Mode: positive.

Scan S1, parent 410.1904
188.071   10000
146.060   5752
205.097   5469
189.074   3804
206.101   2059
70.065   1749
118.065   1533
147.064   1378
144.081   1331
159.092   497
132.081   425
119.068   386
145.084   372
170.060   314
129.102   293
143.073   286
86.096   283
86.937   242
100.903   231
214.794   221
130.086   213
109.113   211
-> Composition C22H25N4O4+; not identified further. What was isolated is the M+1 isotope of that ion. Confidence 0.95. Eluted at 2.8 min.

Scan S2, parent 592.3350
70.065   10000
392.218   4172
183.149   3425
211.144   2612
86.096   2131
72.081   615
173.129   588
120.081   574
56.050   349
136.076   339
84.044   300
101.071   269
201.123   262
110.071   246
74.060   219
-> Low-mass fragments fit 173.129 C8H17N2O2+, 120.081 C8H10N+, 86.096 C5H12N+, 72.081 C4H10N+, 70.065 C4H8N+. Candidate ion formulas, none certain: C29H46N5O8+ (100% of fragment height). Eluted at 4.0 min.

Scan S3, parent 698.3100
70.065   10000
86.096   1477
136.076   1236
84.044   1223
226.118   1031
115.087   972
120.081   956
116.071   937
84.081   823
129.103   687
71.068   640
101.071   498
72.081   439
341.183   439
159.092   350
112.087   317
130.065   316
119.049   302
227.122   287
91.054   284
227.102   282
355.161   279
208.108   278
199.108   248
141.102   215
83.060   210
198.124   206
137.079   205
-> Low-mass fragments fit 136.076 C8H10NO+, 129.103 C6H13N2O+, 120.081 C8H10N+, 116.071 C5H10NO2+, 115.087 C5H11N2O+, 86.096 C5H12N+, 84.081 C5H10N+, 84.044 C4H6NO+, 70.065 C4H8N+. Candidate ion formulas, none certain: C27H48N5O16+ (96% of fragment height). Eluted at 4.1 min.

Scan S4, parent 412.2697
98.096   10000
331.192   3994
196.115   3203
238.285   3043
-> Ion formula probably C22H38NO6+. Eluted at 5.1 min.

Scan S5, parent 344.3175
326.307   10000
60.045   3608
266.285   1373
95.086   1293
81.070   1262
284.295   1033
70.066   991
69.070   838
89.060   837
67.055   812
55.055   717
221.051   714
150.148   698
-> Probably Cer 20:0;O2, C20H41NO3, as [M+H]+. Confidence 0.90. Eluted at 8.2 min.
Assigned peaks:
  326.307 C20H40NO2+ loss of H2O
  284.295 C18H38NO+ loss of C2H4O2
  266.285 C18H36N+ loss of C2H6O3
  95.086 C7H11+
  81.070 C6H9+
  70.066 C4H8N+
  69.070 C5H9+
  67.055 C5H7+
  60.045 C2H6NO+
  55.055 C4H7+

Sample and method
Source: Homo sapiens
Mass spectrometer: Q Exactive
Clinical group: cystic fibrosis
Treatment: before Trikafta
Study: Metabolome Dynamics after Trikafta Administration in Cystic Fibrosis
Tags: Cystic fibrosis, TRIKAFTA
